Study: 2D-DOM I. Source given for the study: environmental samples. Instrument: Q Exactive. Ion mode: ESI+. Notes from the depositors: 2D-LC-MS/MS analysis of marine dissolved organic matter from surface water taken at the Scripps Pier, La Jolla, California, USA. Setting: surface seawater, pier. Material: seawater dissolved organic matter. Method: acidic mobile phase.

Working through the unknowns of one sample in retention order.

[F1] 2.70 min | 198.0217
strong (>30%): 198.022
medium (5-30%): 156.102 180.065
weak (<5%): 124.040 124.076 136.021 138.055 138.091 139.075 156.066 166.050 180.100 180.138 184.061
Fragments with one fitting formula: 124.040 C6H6NO2+.

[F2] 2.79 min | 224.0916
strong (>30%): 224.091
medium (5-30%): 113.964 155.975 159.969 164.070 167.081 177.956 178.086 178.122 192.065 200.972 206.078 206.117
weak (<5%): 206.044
Ion C11H14NO4+, likely [M+H]+ of C11H13NO4; structure open.

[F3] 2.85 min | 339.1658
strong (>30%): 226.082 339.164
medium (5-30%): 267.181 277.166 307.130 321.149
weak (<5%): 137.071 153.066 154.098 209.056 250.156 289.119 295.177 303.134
Mass differences fit CO2 to 295.177. Fragments with one fitting formula: 154.098 C7H12N3O+, 153.066 C7H9N2O2+, 137.071 C7H9N2O+.
